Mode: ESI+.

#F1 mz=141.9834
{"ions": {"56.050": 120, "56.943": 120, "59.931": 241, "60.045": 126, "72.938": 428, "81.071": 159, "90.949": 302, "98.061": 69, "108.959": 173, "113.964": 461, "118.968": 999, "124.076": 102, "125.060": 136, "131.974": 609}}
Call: Probably not a sample metabolite as such: chromium adduct ion, CrC2H6N2O2+. RT 243 s.

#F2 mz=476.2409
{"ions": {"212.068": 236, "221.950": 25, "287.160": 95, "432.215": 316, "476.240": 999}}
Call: Best ion formula, uncertain: C27H35NNaO5+. This ion alone may not settle the call. RT 216 s.
Annotated peaks: 476.240 C27H35NNaO5+ precursor; 432.215 C25H31NNaO4+ loss of C2H4O; 212.068 C11H11NNaO2+

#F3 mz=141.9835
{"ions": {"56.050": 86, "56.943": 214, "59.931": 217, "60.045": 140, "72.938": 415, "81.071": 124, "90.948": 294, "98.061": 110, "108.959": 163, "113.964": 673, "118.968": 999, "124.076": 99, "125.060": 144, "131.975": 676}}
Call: Probably not a sample metabolite as such: chromium adduct ion, CrC2H6N2O2+. RT 235 s.

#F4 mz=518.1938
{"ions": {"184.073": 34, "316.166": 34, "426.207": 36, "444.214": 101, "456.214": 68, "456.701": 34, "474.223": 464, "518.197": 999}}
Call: Ion formula C28H33KNO6+; adduct and structure open. This ion alone may not settle the call. RT 238 s.

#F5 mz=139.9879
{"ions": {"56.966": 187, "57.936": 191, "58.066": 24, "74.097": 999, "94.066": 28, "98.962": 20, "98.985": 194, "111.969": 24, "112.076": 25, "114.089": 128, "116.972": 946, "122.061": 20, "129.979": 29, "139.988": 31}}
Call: Likely inorganic or metal-containing ion. This scan alone may not settle the call. RT 209 s.

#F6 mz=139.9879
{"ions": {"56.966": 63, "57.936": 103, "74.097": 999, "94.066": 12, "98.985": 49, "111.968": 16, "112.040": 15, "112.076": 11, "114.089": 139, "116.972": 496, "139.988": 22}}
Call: Likely inorganic or metal-containing ion. This scan alone may not settle the call. RT 217 s.

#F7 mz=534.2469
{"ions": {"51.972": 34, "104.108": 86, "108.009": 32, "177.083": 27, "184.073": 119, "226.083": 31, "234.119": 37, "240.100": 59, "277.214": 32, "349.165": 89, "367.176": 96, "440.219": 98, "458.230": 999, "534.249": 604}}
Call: Best ion formula, uncertain: C29H37NNaO7+. This ion alone may not settle the call. RT 221 s.
Annotated peaks: 534.249 C29H37NNaO7+ precursor; 458.230 C27H33NNaO4+ loss of C2H4O3; 440.219 C27H31NNaO3+ loss of C2H6O4; 367.176 C19H27O7+; 349.165 C19H25O6+; 240.100 C13H15NNaO2+; 184.073 C10H11NNaO+; 104.108 C5H14NO+

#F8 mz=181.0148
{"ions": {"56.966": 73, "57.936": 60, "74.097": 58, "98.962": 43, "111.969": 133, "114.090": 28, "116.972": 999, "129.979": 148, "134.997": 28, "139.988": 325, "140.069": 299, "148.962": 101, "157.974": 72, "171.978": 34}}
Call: Likely inorganic or metal-containing ion. RT 242 s.

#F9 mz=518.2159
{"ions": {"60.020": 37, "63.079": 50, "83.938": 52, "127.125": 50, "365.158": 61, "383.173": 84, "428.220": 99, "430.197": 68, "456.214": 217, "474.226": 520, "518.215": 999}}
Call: Likely formula C28H33NO7 ([M+Na]+, ion C28H33NNaO7+). Class: Cytochalasans. RT 220 s.
Structure candidates for C28H33NO7 [M+Na]+, most likely first: Cytochalasine, CC1CC=CC2C3OC3(C)C(C)C3C(Cc4ccccc4)NC(=O)C23OC(=O)OC=CC(C)(O)C1=O 0.30; CC1=C2C(Cc3ccccc3)NC(=O)C23OC(=O)OC=CC(C)(O)C(=O)C(C)CC=CC3C(O)C1C 0.24; not listed 0.46
Annotated peaks: 518.215 C28H33NNaO7+ precursor; 474.226 C27H33NNaO5+ loss of CO2; 456.214 C27H31NNaO4+ loss of CH2O3; 428.220 C26H31NNaO3+ loss of C2H2O4; 383.173 C22H25NO5+•

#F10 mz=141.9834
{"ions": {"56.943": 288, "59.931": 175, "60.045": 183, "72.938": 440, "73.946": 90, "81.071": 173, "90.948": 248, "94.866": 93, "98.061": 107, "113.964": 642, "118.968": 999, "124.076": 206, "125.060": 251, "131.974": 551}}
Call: Probably not a sample metabolite as such: chromium adduct ion, CrC2H6N2O2+. RT 228 s.

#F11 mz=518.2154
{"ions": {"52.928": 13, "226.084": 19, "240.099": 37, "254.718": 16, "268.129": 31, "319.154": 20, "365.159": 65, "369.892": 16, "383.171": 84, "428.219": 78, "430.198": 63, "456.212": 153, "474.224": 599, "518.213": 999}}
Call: Likely formula C28H33NO7 ([M+Na]+, ion C28H33NNaO7+). Class: Cytochalasans. RT 213 s.
Structure candidates for C28H33NO7 [M+Na]+, most likely first: Cytochalasine, CC1CC=CC2C3OC3(C)C(C)C3C(Cc4ccccc4)NC(=O)C23OC(=O)OC=CC(C)(O)C1=O 0.30; CC1=C2C(Cc3ccccc3)NC(=O)C23OC(=O)OC=CC(C)(O)C(=O)C(C)CC=CC3C(O)C1C 0.24; not listed 0.46
Annotated peaks: 518.213 C28H33NNaO7+ precursor; 474.224 C27H33NNaO5+ loss of CO2; 430.198 C25H29NNaO4+ loss of C3H4O3; 428.219 C26H31NNaO3+ loss of C2H2O4; 240.099 C13H15NNaO2+

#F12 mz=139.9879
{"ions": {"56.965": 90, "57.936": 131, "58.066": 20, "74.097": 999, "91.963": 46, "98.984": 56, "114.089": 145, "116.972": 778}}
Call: Likely inorganic or metal-containing ion. This scan alone may not settle the call. RT 232 s.

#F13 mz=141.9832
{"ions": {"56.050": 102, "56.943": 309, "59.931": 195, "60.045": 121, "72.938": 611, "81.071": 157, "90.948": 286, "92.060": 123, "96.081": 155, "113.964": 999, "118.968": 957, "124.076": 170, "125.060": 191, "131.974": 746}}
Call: Probably not a sample metabolite as such: chromium adduct ion, CrC2H6N2O2+. RT 209 s.

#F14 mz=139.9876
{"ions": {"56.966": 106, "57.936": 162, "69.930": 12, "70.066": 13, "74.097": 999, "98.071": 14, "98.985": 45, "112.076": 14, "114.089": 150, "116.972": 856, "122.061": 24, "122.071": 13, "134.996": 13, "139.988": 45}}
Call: Likely inorganic or metal-containing ion. This scan alone may not settle the call. RT 240 s.

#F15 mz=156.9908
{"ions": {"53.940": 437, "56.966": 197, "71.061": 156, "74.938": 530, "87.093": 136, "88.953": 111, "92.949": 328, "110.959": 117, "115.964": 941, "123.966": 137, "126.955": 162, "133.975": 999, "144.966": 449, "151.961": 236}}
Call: Likely inorganic or metal-containing ion. RT 243 s.

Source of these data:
MS platform: Orbitrap
Run type: pooled QC
